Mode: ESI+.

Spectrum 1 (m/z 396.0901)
m/z: 86.0974 y: 3 annotation: C5H12N+
m/z: 138.0565 y: 2
m/z: 147.0066 y: 2
m/z: 147.0460 y: 10
m/z: 147.1178 y: 2
m/z: 160.0392 y: 8 annotation: C9H6NO2+
m/z: 161.0231 y: 9 annotation: C9H5O3+
m/z: 161.1347 y: 2
m/z: 162.0179 y: 2
m/z: 164.0191 y: 7 annotation: C4H6NO6+
m/z: 166.0525 y: 8
m/z: 185.0423 y: 15 annotation: C6H10NaO5+
m/z: 193.0620 y: 4 annotation: C12H10NaO+
m/z: 203.0525 y: 12 annotation: C6H12NaO6+ loss of C9H7NO4
m/z: 212.0699 y: 5 annotation: C13H10NO2+ loss of C2H9NaO8
m/z: 216.0292 y: 2
m/z: 230.0806 y: 2
m/z: 231.0268 y: 4 annotation: C10H8NaO5+ loss of C5H11NO5
m/z: 231.0475 y: 60 annotation: C7H12NaO7+ loss of C8H7NO3
m/z: 232.0544 y: 7
m/z: 234.0417 y: 9
m/z: 234.9917 y: 2
m/z: 252.9709 y: 9
m/z: 253.9768 y: 2
m/z: 294.9810 y: 5
m/z: 313.1596 y: 9
m/z: 380.0128 y: 3
m/z: 396.0904 y: 100 annotation: precursor
Annotation?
[M+Na]+ of C15H19NO10; a weak lead is DIMBOA + O-Hex, COc1ccc2c(c1)OC(OC1OC(CO)C(O)C(O)C1O)C(=O)N2O or something close to it. A better scan would help confirm this. (p = 0.63). Eluted at 0.9 min.
Ranked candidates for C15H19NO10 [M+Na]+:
- DIMBOA + O-Hex, COc1ccc2c(c1)OC(OC1OC(CO)C(O)C(O)C1O)C(=O)N2O, p=63%
- O=C1C(OC2OC(CO)C(O)C(O)C2O)Oc2cc(CO)ccc2N1O, p=4%
- COC(=O)CC(C=CC(=O)O)=C(C#N)OC1OC(CO)C(O)C(O)C1O, p=3%
- not listed, p=30%

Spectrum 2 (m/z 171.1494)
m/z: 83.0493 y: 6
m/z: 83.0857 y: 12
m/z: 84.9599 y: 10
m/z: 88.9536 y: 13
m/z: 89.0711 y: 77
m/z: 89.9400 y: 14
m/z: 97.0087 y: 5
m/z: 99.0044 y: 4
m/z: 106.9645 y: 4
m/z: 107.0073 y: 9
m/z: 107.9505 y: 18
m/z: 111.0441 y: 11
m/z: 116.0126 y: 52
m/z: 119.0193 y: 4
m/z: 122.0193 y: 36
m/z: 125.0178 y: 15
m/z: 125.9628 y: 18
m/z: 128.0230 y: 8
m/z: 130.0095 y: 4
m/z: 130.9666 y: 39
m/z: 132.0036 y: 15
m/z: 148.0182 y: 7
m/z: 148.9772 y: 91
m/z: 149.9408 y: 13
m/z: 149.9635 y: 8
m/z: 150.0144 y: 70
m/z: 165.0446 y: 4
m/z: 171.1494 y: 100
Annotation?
Ion formula probably C9H19N2O+. A better scan would help confirm this. Much of the strong signal is not assigned to this ion. Eluted at 0.9 min.

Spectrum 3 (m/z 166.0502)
m/z: 84.9598 y: 15
m/z: 95.0492 y: 6 annotation: C6H7O+ loss of C2HNO2
m/z: 102.9703 y: 3
m/z: 107.0366 y: 1
m/z: 110.0601 y: 6 annotation: C6H8NO+ loss of C2O2
m/z: 116.0125 y: 1
m/z: 120.0809 y: 1
m/z: 120.9809 y: 1
m/z: 122.0600 y: 5 annotation: C7H8NO+ loss of CO2
m/z: 123.0441 y: 5 annotation: C7H7O2+ loss of HNCO
m/z: 138.0550 y: 3 annotation: C7H8NO2+ loss of CO
m/z: 141.0547 y: 1
m/z: 143.9969 y: 1
m/z: 151.0266 y: 3 annotation: C7H5NO3+•
m/z: 166.0500 y: 100 annotation: precursor
Best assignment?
The ion is C8H8NO3+. Possibly formed in the source. (p = 0.97). Eluted at 0.9 min.

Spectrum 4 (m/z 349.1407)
m/z: 85.0290 y: 9 annotation: C4H5O2+
m/z: 111.0451 y: 12 annotation: C6H7O2+
m/z: 130.0666 y: 22
m/z: 132.0822 y: 8
m/z: 138.0552 y: 23 annotation: C7H8NO2+
m/z: 139.0408 y: 60
m/z: 140.0683 y: 100
m/z: 144.0812 y: 32 annotation: C10H10N+
m/z: 146.0602 y: 30 annotation: C9H8NO+
m/z: 152.0727 y: 13
m/z: 156.0833 y: 31
m/z: 166.0525 y: 31 annotation: C11H6N2+•
m/z: 168.0827 y: 13
m/z: 183.0940 y: 6
m/z: 188.0706 y: 56 annotation: C11H10NO2+ loss of C6H11NO4
m/z: 202.0892 y: 13
m/z: 208.0632 y: 12
m/z: 210.0938 y: 7
m/z: 218.0686 y: 7
m/z: 229.0975 y: 44 annotation: C13H13N2O2+ loss of C4H8O4
m/z: 230.0845 y: 18 annotation: C16H10N2+•
m/z: 258.1131 y: 24 annotation: C15H16NO3+ loss of C2H5NO3
m/z: 276.1233 y: 23 annotation: C15H18NO4+ loss of C2H3NO2
m/z: 317.0900 y: 7
m/z: 331.1308 y: 23 annotation: C17H19N2O5+ loss of H2O
m/z: 332.1195 y: 30
m/z: 333.1216 y: 5
m/z: 349.1437 y: 40 annotation: precursor
What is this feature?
Ion formula probably C17H21N2O6+. (p = 0.86). Eluted at 0.9 min.

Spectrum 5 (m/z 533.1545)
m/z: 84.0454 y: 12 annotation: C4H6NO+
m/z: 130.0501 y: 26 annotation: C5H8NO3+
m/z: 131.0464 y: 8
m/z: 138.0566 y: 13
m/z: 140.0702 y: 11 annotation: C7H10NO2+
m/z: 143.0318 y: 16 annotation: C4H5N3O3+•
m/z: 149.0399 y: 10
m/z: 166.0524 y: 12
m/z: 170.0291 y: 10 annotation: C3H8NO7+
m/z: 177.0331 y: 100
m/z: 196.0428 y: 73 annotation: C9H10NO2S+
m/z: 197.0485 y: 11
m/z: 198.0220 y: 38 annotation: C8H8NO3S+
m/z: 204.0662 y: 11 annotation: C11H10NO3+
m/z: 210.0224 y: 42 annotation: C9H8NO3S+
m/z: 231.0458 y: 8 annotation: C4H11N2O9+
m/z: 234.0253 y: 9 annotation: C7H8NO8+
m/z: 251.0484 y: 30
m/z: 287.0547 y: 22
m/z: 288.0690 y: 13
m/z: 299.0691 y: 19 annotation: C12H15N2O5S+
m/z: 306.0800 y: 13 annotation: C15H16NO4S+
m/z: 309.0582 y: 8
m/z: 323.0788 y: 11 annotation: C12H19O8S+
m/z: 337.0521 y: 7
m/z: 354.0756 y: 20 annotation: C14H16N3O6S+ loss of C6H13NO5
m/z: 372.0932 y: 10 annotation: C15H18NO10+ loss of C5H11N3OS
m/z: 426.1037 y: 11 annotation: C18H20NO11+ loss of C2H9N3S
Identity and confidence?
Likely formula C20H28N4O11S ([M+H]+, ion C20H29N4O11S+). Likely class: Carboxylic acids and derivatives. (p = 0.80). Eluted at 0.9 min.

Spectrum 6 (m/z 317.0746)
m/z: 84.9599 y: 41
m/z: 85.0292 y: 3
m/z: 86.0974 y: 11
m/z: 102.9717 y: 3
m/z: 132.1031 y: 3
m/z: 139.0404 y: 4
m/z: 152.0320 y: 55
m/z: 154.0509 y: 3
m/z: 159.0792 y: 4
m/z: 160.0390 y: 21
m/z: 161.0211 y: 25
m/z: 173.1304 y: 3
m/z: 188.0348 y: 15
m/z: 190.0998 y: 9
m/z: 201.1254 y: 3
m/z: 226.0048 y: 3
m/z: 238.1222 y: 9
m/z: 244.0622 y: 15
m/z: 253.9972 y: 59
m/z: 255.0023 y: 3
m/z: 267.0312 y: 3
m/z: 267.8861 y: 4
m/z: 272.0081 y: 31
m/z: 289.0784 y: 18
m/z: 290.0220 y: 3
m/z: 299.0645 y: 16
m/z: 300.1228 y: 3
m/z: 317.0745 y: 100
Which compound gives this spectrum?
Losses from the precursor: H2O to 299.0645. Small ions: 86.0974 C5H12N+. Often a marker: 86.0974 (leucine or isoleucine immonium); isomers are possible. Eluted at 0.9 min.

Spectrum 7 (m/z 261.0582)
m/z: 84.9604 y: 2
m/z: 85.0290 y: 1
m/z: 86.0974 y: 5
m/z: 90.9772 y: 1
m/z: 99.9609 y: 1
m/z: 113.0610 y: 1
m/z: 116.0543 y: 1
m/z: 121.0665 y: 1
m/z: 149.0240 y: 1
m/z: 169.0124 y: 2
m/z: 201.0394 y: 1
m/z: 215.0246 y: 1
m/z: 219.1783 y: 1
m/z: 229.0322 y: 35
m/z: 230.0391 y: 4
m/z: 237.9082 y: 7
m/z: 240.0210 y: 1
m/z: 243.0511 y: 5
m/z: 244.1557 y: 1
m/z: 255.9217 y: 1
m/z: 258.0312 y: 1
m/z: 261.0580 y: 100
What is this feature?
Losses from the precursor: CH4O to 229.0322. Eluted at 0.9 min.

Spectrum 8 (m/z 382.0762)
m/z: 96.0190 y: 4
m/z: 110.0610 y: 3
m/z: 111.0443 y: 2
m/z: 125.0221 y: 2
m/z: 138.0553 y: 13 annotation: C7H8NO2+
m/z: 139.0391 y: 9 annotation: C7H7O3+
m/z: 140.0700 y: 2
m/z: 147.0309 y: 5
m/z: 157.0487 y: 2
m/z: 166.0500 y: 9 annotation: C8H8NO3+
m/z: 169.0498 y: 7 annotation: C8H9O4+
m/z: 171.0645 y: 3
m/z: 185.0423 y: 100 annotation: C6H10NaO5+ loss of C8H7NO5
m/z: 186.0486 y: 8
m/z: 192.0684 y: 2
m/z: 202.0136 y: 2
m/z: 203.0526 y: 27 annotation: C6H12NaO6+ loss of C8H5NO4
m/z: 231.0476 y: 35 annotation: C7H12NaO7+ loss of C7H5NO3
m/z: 258.0439 y: 4
m/z: 263.0913 y: 14
m/z: 268.0478 y: 2
m/z: 291.0916 y: 8
m/z: 300.0341 y: 5
m/z: 320.0431 y: 5
m/z: 336.0330 y: 4
m/z: 365.0779 y: 5
m/z: 365.1399 y: 2
m/z: 382.0755 y: 33 annotation: precursor
Identity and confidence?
Ion formula probably C14H17NNaO10+. Another ion of the same compound would help confirm this. (p = 0.73). Eluted at 0.9 min.

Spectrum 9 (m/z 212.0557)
m/z: 88.0758 y: 2
m/z: 95.0369 y: 2
m/z: 95.0492 y: 7 annotation: C6H7O+ loss of C3H3NO4
m/z: 98.9754 y: 2
m/z: 110.0602 y: 60 annotation: C6H8NO+ loss of C3H2O4
m/z: 111.0442 y: 2
m/z: 111.0635 y: 4
m/z: 116.9862 y: 1
m/z: 122.0601 y: 9 annotation: C7H8NO+ loss of C2H2O4
m/z: 123.0442 y: 6 annotation: C7H7O2+ loss of C2H3NO3
m/z: 136.0394 y: 1
m/z: 138.0551 y: 100 annotation: C7H8NO2+ loss of C2H2O3
m/z: 139.0393 y: 5 annotation: C7H7O3+ loss of C2H3NO2
m/z: 139.0584 y: 9
m/z: 151.0266 y: 3
m/z: 158.9964 y: 1
m/z: 164.0346 y: 5 annotation: C8H6NO3+ loss of CH4O2
m/z: 165.0420 y: 2
m/z: 166.0501 y: 93 annotation: C8H8NO3+ loss of CH2O2
m/z: 167.0536 y: 11
m/z: 177.0072 y: 1
m/z: 194.0448 y: 3
Which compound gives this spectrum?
[M+H]+ of C9H9NO5, probably DIMBOA, COc1ccc2c(c1)OC(O)C(=O)N2O. Likely class: Benzoxazines. (p = 0.78). Eluted at 0.9 min.
Ranked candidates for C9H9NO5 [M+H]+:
- DIMBOA, COc1ccc2c(c1)OC(O)C(=O)N2O, p=78%
- not listed, p=22%

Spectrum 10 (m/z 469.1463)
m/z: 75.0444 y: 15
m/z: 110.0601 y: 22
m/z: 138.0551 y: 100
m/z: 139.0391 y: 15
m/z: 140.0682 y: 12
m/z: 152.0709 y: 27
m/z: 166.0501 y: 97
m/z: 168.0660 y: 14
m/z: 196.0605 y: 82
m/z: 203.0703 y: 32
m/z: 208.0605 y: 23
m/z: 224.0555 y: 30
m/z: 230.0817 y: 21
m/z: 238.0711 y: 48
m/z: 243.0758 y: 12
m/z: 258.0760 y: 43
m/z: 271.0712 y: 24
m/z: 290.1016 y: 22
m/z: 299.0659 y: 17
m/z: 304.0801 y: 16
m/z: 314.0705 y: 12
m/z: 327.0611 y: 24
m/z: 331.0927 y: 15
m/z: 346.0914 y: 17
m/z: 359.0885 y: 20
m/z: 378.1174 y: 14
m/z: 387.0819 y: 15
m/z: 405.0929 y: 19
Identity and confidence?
Formula candidates: C20H25N2O11+ (score 0.39, explains 92%). Small ions: 168.0660 C8H10NO3+, 152.0709 C8H10NO2+, 75.0444 C3H7O2+. Eluted at 0.9 min.

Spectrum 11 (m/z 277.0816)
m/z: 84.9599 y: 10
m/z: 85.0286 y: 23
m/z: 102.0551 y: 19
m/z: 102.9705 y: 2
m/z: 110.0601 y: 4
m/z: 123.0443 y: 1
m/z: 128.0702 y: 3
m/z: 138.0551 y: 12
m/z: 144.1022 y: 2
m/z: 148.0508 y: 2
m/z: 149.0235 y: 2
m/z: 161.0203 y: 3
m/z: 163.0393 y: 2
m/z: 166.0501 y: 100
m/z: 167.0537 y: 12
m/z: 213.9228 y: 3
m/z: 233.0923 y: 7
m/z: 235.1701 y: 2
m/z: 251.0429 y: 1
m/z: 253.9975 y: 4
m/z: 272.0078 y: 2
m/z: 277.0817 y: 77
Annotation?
Formula candidates: C13H13N2O5+ (score 0.56, explains 66%). If right, neutral C13H12N2O5, [M+H]+. Under C13H13N2O5+: peaks explained: 233.0923 C12H13N2O3+, 166.0501 C8H8NO3+, 138.0551 C7H8NO2+, 102.0551 C4H8NO2+, 85.0286 C4H5O2+. Eluted at 0.9 min.

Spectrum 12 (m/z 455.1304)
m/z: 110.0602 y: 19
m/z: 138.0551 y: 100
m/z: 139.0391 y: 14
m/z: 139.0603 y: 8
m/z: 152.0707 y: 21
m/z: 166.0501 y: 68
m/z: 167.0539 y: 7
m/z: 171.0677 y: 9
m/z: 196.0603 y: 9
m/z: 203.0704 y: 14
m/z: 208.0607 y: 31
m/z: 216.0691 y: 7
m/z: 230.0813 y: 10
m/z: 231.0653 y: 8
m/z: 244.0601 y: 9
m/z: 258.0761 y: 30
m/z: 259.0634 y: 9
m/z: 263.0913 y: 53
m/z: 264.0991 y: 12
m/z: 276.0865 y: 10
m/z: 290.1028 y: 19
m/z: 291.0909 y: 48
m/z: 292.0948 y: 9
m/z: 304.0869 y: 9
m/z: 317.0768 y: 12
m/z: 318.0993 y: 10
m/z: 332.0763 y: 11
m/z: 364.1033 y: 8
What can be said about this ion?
Formula candidates: C19H23N2O11+ (score 0.45, explains 100%). Small ions: 139.0391 C7H7O3+. Eluted at 1.0 min.

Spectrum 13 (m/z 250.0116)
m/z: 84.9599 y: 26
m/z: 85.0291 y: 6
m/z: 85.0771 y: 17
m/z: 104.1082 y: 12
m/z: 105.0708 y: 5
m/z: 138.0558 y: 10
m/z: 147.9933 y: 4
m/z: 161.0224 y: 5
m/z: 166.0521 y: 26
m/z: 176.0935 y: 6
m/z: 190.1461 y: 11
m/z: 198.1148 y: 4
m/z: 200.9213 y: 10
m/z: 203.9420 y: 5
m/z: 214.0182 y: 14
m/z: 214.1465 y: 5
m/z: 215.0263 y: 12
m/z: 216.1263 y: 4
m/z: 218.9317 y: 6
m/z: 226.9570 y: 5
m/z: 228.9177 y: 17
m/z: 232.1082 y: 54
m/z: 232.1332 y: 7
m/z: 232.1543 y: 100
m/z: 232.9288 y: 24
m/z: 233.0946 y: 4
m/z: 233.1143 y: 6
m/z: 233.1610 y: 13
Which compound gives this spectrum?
Ion formula probably C9H9KNO5+. Another ion of the same compound would help confirm this. Much of the strong signal is not assigned to this ion. Eluted at 1.0 min.

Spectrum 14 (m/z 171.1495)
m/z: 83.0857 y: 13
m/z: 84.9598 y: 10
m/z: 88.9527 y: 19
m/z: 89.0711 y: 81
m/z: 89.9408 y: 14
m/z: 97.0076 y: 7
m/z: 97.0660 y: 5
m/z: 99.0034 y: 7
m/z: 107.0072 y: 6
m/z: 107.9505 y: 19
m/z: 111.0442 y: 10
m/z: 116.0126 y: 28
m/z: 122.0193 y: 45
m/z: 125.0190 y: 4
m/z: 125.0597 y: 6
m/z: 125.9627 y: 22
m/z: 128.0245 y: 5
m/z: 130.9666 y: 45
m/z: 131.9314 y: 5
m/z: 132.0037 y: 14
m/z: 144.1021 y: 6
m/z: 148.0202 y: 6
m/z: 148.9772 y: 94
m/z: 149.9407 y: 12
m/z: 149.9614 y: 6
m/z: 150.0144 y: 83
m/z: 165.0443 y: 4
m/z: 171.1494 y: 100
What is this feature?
Ion formula probably C9H19N2O+. A better scan would help confirm this. Much of the strong signal is not assigned to this ion. Eluted at 1.0 min.

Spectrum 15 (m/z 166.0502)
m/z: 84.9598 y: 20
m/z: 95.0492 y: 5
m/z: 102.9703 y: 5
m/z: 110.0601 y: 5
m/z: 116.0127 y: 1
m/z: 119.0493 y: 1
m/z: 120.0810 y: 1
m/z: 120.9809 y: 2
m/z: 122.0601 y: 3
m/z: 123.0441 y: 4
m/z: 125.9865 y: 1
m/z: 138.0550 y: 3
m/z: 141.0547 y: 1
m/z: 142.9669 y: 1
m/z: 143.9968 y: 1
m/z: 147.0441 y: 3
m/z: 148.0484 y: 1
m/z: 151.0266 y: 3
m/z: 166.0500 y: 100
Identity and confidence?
The ion is C8H8NO3+. Possibly formed in the source. Eluted at 1.0 min.

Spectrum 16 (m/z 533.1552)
m/z: 84.0453 y: 10 annotation: C4H6NO+
m/z: 130.0500 y: 25 annotation: C5H8NO3+
m/z: 138.0554 y: 13 annotation: C7H8NO2+
m/z: 140.0683 y: 21
m/z: 162.0242 y: 9
m/z: 166.0523 y: 14
m/z: 170.0270 y: 13 annotation: C7H8NO2S+
m/z: 177.0331 y: 93
m/z: 179.0510 y: 12 annotation: C8H9N3S+•
m/z: 196.0428 y: 100 annotation: C9H10NO2S+
m/z: 197.0459 y: 14
m/z: 198.0220 y: 35 annotation: C8H8NO3S+
m/z: 199.0744 y: 8 annotation: C5H15N2O4S+
m/z: 210.0222 y: 38 annotation: C9H8NO3S+
m/z: 231.0475 y: 9 annotation: C13H11O2S+
m/z: 233.0632 y: 10 annotation: C13H13O2S+
m/z: 234.0261 y: 9
m/z: 251.0484 y: 33
m/z: 252.0364 y: 8 annotation: C7H10NO9+
m/z: 287.0545 y: 28
m/z: 288.0684 y: 7
m/z: 299.0698 y: 29 annotation: C12H15N2O5S+
m/z: 306.0812 y: 13
m/z: 309.0585 y: 7
m/z: 337.0546 y: 10
m/z: 354.0823 y: 9
m/z: 372.0931 y: 9 annotation: C15H18NO10+ loss of C5H11N3OS
m/z: 426.1049 y: 11
Annotation?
Likely formula C20H28N4O11S ([M+H]+, ion C20H29N4O11S+). Likely class: Carboxylic acids and derivatives. (p = 0.81). Eluted at 1.0 min.

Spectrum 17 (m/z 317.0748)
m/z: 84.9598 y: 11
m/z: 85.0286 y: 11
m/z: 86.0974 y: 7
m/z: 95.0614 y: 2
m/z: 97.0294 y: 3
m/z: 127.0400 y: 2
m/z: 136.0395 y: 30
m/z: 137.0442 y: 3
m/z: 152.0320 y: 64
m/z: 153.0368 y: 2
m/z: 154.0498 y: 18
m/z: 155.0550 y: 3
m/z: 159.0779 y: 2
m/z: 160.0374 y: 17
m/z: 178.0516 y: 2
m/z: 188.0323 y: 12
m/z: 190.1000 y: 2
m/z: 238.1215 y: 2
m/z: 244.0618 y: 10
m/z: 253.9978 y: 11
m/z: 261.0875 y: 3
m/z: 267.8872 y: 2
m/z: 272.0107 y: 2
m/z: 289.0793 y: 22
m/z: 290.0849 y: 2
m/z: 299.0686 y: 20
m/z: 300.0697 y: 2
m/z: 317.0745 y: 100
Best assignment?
Formula candidates: C8H18N2O9P+ (score 0.09, explains 67%). Losses from the precursor: CO to 289.0793, C5H7NO3 to 188.0323. Small ions: 86.0974 C5H12N+, 85.0286 C4H5O2+. Eluted at 1.0 min.

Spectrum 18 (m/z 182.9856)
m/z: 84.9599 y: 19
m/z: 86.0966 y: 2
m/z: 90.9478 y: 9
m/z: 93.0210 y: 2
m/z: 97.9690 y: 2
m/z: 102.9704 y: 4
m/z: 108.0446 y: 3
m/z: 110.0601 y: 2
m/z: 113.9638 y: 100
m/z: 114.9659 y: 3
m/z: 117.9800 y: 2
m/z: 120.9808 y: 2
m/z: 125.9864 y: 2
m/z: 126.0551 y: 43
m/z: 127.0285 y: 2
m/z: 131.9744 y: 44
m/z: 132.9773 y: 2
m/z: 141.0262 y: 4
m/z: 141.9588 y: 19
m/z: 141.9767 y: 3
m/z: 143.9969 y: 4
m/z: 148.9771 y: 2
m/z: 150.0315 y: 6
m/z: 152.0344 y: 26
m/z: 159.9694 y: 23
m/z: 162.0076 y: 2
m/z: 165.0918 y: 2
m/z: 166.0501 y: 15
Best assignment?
Reads as inorganic or metal-containing ion. (p = 0.80). Eluted at 1.0 min.

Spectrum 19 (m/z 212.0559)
m/z: 79.0547 y: 2
m/z: 84.9608 y: 7
m/z: 88.0759 y: 12
m/z: 95.0492 y: 7 annotation: C6H7O+ loss of C3H3NO4
m/z: 97.0658 y: 1
m/z: 98.9763 y: 4
m/z: 107.0868 y: 2
m/z: 110.0603 y: 21 annotation: C6H8NO+ loss of C3H2O4
m/z: 111.0452 y: 4
m/z: 111.0645 y: 2
m/z: 116.9872 y: 2
m/z: 122.0614 y: 2
m/z: 123.0451 y: 4
m/z: 136.0408 y: 4
m/z: 138.0551 y: 28 annotation: C7H8NO2+ loss of C2H2O3
m/z: 139.0395 y: 10 annotation: C7H7O3+ loss of C2H3NO2
m/z: 151.0282 y: 2
m/z: 151.0399 y: 1
m/z: 153.0449 y: 1
m/z: 164.0342 y: 11 annotation: C8H6NO3+ loss of CH4O2
m/z: 166.0501 y: 100 annotation: C8H8NO3+ loss of CH2O2
m/z: 167.0542 y: 11
m/z: 168.0672 y: 2
m/z: 170.0303 y: 4
m/z: 179.0237 y: 5
m/z: 194.0448 y: 25 annotation: C9H8NO4+ loss of H2O
m/z: 195.0504 y: 2
m/z: 212.0594 y: 6
Which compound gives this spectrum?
[M+H]+ of C9H9NO5, probably DIMBOA, COc1ccc2c(c1)OC(O)C(=O)N2O. Likely class: Benzoxazines. (p = 0.76). Eluted at 1.0 min.
Ranked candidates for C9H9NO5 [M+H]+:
- DIMBOA, COc1ccc2c(c1)OC(O)C(=O)N2O, p=76%
- not listed, p=24%

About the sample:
Species: Zea mays
Mass spectrometer: Q-Exactive
Preparation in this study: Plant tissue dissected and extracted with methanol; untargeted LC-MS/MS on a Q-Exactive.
Study design: Corn tissue was incubated with Bacillus subtilis and compared with untreated control corn. Plant tissues were dissected and extracted with methanol for untargeted LC-MS/MS profiling, with samples arranged in multi-well plates.
Extract: methanol
Treatment: untreated control
Material: corn plant tissue
Data set: Corn-Bacillus Interaction V
